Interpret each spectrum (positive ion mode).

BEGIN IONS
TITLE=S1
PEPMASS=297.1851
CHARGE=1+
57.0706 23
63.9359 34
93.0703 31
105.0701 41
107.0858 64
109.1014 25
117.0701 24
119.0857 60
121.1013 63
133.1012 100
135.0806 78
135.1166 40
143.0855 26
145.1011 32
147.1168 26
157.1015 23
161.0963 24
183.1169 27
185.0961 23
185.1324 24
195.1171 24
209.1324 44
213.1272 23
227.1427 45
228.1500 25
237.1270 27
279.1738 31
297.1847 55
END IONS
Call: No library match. No formula scored well. By mass alone: 157.1015 C12H13+, 147.1168 C11H15+, 145.1011 C11H13+, 143.0855 C11H11+, 135.0806 C9H11O+, 119.0857 C9H11+, 117.0701 C9H9+, 109.1014 C8H13+, 107.0858 C8H11+, 105.0701 C8H9+, 93.0703 C7H9+. Retention 535 s.

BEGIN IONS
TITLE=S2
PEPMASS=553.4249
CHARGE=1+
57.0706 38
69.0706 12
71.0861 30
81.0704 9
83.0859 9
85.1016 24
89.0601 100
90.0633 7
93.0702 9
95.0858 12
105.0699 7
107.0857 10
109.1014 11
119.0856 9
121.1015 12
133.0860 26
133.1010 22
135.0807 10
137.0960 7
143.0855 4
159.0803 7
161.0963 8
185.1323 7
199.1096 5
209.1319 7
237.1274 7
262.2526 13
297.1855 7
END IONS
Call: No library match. No formula scored well. By mass alone: 159.0803 C11H11O+, 137.0960 C9H13O+, 135.0807 C9H11O+, 119.0856 C9H11+, 109.1014 C8H13+, 107.0857 C8H11+, 105.0699 C8H9+, 95.0858 C7H11+, 93.0702 C7H9+, 89.0601 C4H9O2+, 85.1016 C6H13+, 83.0859 C6H11+, 81.0704 C6H9+, 71.0861 C5H11+. Commonly read as 89.0601 (polyethylene glycol unit), though other structures fit. Retention 535 s.

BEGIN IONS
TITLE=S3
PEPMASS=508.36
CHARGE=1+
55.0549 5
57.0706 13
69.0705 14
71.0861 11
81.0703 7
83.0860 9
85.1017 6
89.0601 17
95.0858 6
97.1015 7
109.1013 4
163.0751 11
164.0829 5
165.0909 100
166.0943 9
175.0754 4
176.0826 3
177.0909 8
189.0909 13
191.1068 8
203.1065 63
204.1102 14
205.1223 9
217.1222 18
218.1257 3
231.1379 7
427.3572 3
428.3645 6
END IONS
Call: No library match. No formula scored well. By mass alone: 97.1015 C7H13+, 95.0858 C7H11+, 89.0601 C4H9O2+, 85.1017 C6H13+, 83.0860 C6H11+, 81.0703 C6H9+, 71.0861 C5H11+, 69.0705 C5H9+. Commonly read as 89.0601 (polyethylene glycol unit), though other structures fit. Retention 536 s.

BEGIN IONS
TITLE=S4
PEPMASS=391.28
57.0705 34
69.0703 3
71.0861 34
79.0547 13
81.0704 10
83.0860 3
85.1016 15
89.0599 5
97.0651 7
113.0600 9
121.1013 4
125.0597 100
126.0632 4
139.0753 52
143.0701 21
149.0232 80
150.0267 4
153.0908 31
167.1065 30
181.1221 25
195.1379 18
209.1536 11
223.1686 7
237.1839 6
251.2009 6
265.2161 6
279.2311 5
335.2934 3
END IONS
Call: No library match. No formula scored well. By mass alone: 149.0232 C8H5O3+, 143.0701 C7H11O3+, 125.0597 C7H9O2+, 113.0600 C6H9O2+, 97.0651 C6H9O+, 85.1016 C6H13+, 81.0704 C6H9+, 79.0547 C6H7+, 71.0861 C5H11+. Commonly read as 149.0232 (phthalate), though other structures fit. Retention 541 s.

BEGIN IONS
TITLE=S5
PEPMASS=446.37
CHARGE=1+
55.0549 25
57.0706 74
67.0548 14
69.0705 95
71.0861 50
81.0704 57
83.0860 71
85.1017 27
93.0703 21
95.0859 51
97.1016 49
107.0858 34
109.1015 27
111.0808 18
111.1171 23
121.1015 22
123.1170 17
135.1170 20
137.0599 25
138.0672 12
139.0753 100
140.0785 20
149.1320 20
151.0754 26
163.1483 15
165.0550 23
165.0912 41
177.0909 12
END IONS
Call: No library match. No formula scored well. By mass alone: 163.1483 C12H19+, 137.0599 C8H9O2+, 123.1170 C9H15+, 111.1171 C8H15+, 111.0808 C7H11O+, 109.1015 C8H13+, 107.0858 C8H11+, 97.1016 C7H13+, 95.0859 C7H11+, 93.0703 C7H9+, 85.1017 C6H13+, 83.0860 C6H11+, 81.0704 C6H9+, 71.0861 C5H11+, 69.0705 C5H9+, 67.0548 C5H7+. Retention 588 s.

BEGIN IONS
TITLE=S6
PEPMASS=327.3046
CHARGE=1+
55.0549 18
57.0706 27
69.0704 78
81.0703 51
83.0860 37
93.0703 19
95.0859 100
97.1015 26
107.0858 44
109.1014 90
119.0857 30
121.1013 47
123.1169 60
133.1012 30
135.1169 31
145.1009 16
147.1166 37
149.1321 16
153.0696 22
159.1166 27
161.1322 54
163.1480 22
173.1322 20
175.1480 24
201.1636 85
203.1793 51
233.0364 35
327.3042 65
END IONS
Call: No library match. No formula scored well. By mass alone: 163.1480 C12H19+, 159.1166 C12H15+, 147.1166 C11H15+, 123.1169 C9H15+, 119.0857 C9H11+, 109.1014 C8H13+, 107.0858 C8H11+, 97.1015 C7H13+, 95.0859 C7H11+, 93.0703 C7H9+, 83.0860 C6H11+, 81.0703 C6H9+, 69.0704 C5H9+. Retention 597 s.

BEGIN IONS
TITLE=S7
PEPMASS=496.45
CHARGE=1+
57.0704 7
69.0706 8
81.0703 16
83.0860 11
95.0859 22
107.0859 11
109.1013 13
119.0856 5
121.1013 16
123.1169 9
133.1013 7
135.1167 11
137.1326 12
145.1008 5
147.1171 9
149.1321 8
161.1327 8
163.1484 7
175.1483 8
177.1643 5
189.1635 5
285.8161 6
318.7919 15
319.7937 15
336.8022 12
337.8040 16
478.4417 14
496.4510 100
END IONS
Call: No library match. No formula scored well. By mass alone: 163.1484 C12H19+, 161.1327 C12H17+, 147.1171 C11H15+, 137.1326 C10H17+, 123.1169 C9H15+, 119.0856 C9H11+, 109.1013 C8H13+, 107.0859 C8H11+, 95.0859 C7H11+, 83.0860 C6H11+, 81.0703 C6H9+, 57.0704 C4H9+. Retention 614 s.

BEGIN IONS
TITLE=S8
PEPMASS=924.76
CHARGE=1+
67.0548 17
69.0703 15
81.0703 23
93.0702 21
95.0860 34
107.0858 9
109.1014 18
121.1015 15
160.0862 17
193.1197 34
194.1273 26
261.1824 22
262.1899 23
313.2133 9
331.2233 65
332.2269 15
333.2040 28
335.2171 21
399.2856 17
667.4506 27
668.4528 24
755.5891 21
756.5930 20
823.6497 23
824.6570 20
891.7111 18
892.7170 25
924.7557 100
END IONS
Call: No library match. No formula scored well. By mass alone: 109.1014 C8H13+, 107.0858 C8H11+, 95.0860 C7H11+, 93.0702 C7H9+, 81.0703 C6H9+, 69.0703 C5H9+, 67.0548 C5H7+. Retention 616 s.

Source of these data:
Source: Euphorbiaceae
Acquired on: Q-Exactive Plus
Preparation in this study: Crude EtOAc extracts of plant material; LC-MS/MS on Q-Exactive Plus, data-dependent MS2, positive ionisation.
Setting: New Caledonia
Method: Q-Exactive Plus, ddMS2, positive mode
Material: plant crude extract
Extract: ethyl acetate
Project: New Caledonian Euphorbiaceae part2
